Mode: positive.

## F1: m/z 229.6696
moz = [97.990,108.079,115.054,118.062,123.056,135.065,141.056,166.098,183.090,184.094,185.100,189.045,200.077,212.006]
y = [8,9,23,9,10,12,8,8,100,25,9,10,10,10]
No confident match or formula. Observed at 3.4 min.

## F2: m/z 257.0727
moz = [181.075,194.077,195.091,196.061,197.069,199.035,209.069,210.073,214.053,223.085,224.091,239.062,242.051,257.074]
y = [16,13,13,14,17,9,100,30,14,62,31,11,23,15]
Likely formula C14H12N2OS ([M+H]+, ion C14H13N2OS+). Observed at 3.7 min.
Peak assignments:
  257.074 = precursor
  242.051 = C13H10N2OS+•
  239.062 = C14H11N2S+ (H2O lost)
  223.085 = C14H11N2O+ (H2S lost)
  209.069 = C13H9N2O+ (CH4S lost)
  197.069 = C12H9N2O+ (C2H4S lost)
  196.061 = C12H8N2O+•
  195.091 = C13H11N2+ (CH2OS lost)
  181.075 = C12H9N2+ (C2H4OS lost)

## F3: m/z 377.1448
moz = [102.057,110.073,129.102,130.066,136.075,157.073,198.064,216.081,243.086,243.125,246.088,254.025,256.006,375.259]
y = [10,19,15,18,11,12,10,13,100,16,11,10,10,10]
[M+H]+ of C17H20N4O6; best candidate, uncertain: Riboflavin, Cc1cc2nc3c(=O)[nH]c(=O)nc-3n(CC(O)C(O)C(O)CO)c2cc1C. Likely class: Pteridines and derivatives. Observed at 3.7 min.
Peak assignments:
  216.081 = C16H10N+
  198.064 = C8H10N2O4+•
  136.075 = C8H10NO+
  129.102 = C6H13N2O+
Chance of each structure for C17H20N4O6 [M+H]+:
  Riboflavin, Cc1cc2nc3c(=O)[nH]c(=O)nc-3n(CC(O)C(O)C(O)CO)c2cc1C, p=58%
  Cc1ccc2c(nc3c(=O)[nH]c(=O)nc-3n2CC(O)C(O)C(O)CO)c1C, p=8%
  something else, p=34%

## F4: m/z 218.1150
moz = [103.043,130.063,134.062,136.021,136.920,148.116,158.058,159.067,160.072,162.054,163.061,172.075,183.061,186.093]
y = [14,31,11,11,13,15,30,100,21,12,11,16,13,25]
Ion formula probably C13H16NO2+. This spectrum alone may not be enough to confirm it. Observed at 4.8 min.
Peak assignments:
  172.075 = C11H10NO+ (C2H6O lost)
  163.061 = C9H9NO2+•
  162.054 = C9H8NO2+ (C4H8 lost)
  159.067 = C10H9NO+•
  158.058 = C10H8NO+ (C3H8O lost)
Chance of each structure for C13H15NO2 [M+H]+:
  2-butyl-1-hydroxyquinolin-4-one, CCCCc1cc(=O)c2ccccc2n1O, p=9%
  CC(C)Cc1cc(=O)c2ccccc2n1O (in silico), p=4%
  something else, p=87%

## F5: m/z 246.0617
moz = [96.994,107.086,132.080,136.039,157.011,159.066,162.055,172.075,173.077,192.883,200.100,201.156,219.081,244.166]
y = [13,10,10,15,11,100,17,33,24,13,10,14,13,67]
Ion formula C13H9N3NaO+; adduct and structure open. Another ion of the same compound would help confirm this. Some main peaks are unassigned, so the spectrum may be mixed. Observed at 4.9 min.

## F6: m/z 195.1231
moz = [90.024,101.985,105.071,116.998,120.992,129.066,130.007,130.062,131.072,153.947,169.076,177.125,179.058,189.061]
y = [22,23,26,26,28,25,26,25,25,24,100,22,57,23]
No confident match or formula. Observed at 5.2 min.

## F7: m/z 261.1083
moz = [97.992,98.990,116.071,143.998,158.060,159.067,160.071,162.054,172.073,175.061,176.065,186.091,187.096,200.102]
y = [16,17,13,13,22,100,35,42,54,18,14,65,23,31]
By mass alone: 116.071 C5H10NO2+. Observed at 5.4 min.

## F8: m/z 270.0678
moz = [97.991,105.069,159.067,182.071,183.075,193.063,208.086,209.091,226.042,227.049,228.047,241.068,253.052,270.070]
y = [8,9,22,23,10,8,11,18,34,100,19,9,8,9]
Likely formula C14H11N3OS ([M+H]+, ion C14H12N3OS+). Observed at 5.4 min.
Peak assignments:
  270.070 = precursor
  228.047 = C13H10NOS+ (CH2N2 lost)
  227.049 = C12H9N3S+•
  226.042 = C12H8N3S+ (C2H4O lost)
  208.086 = C13H10N3+ (CH2OS lost)
  182.071 = C11H8N3+ (C3H4OS lost)
  159.067 = C10H9NO+•
  105.069 = C8H9+

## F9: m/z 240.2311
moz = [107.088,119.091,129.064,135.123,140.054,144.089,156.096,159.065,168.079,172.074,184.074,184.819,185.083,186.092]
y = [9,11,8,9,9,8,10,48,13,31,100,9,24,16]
No annotation. Observed at 5.8 min.

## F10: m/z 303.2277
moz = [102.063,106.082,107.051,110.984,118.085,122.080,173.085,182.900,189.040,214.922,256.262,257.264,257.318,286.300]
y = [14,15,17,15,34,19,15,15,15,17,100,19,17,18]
By mass alone: 122.080 C4H12NO3+, 118.085 C5H12NO2+. Observed at 6.0 min.

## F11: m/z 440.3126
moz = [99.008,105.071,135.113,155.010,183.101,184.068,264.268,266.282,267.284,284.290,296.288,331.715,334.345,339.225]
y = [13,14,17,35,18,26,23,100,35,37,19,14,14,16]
By mass alone: 99.008 C4H3O3+. Observed at 6.9 min.

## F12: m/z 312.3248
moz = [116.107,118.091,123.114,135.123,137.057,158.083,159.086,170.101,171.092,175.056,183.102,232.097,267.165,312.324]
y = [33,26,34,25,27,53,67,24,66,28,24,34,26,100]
Ion formula probably C20H42NO+. Some main peaks are unassigned, so the spectrum may be mixed. Observed at 9.0 min.

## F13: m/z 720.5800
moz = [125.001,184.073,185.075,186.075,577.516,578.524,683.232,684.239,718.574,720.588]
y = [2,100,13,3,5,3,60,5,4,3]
A weak lead: PC O-32:0, C40H82NO7P, [M+H]+. This scan alone may not settle the call. Observed at 9.3 min.
Peak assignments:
  720.588 = precursor
  577.516 = C37H69O4+

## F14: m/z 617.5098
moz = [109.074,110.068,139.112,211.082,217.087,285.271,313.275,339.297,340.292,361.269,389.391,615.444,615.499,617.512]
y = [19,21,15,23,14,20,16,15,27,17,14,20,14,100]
Ion formula probably C39H69O5+. This scan alone may not settle the call. Some main peaks are unassigned, so the spectrum may be mixed. Observed at 10.1 min.

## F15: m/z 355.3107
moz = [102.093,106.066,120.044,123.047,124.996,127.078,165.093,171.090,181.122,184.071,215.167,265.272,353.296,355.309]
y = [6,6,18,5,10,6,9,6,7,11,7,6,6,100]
By mass alone: 106.066 C7H8N+. Observed at 10.1 min.

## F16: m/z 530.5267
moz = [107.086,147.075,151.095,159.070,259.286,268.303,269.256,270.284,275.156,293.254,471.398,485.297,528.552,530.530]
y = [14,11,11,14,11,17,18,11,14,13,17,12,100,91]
By mass alone: 147.075 C5H11N2O3+, 107.086 C8H11+. Observed at 10.7 min.

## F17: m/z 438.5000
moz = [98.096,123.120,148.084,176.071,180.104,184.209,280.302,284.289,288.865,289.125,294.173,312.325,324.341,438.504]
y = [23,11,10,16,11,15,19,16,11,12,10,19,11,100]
Ion formula probably C30H64N+. Observed at 11.4 min.

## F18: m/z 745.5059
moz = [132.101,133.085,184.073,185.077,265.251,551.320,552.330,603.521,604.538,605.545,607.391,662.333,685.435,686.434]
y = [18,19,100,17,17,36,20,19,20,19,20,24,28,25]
Neutral losses: C3H9N to 686.434. Observed at 11.5 min.

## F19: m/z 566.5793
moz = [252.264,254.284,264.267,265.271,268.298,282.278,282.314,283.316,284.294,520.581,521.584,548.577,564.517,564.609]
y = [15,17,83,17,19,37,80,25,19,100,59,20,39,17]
Ion formula probably C37H76NO2+. This scan alone may not settle the call. Observed at 12.8 min.
Peak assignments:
  548.577 = C37H74NO+ (H2O lost)
  520.581 = C36H74N+ (CH2O2 lost)
  284.294 = C18H38NO+
  282.314 = C19H40N+
  282.278 = C18H36NO+
  268.298 = C18H38N+
  264.267 = C18H34N+
  254.284 = C17H36N+

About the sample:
Organism or sample type: Homo sapiens
MS platform: maXis
Material: cystic fibrosis sputum
Clinical group: cystic fibrosis
Treatment: culture in medium at set pH
Dose: pH 8
Dataset: WinCF pH Experiment Dec 2015
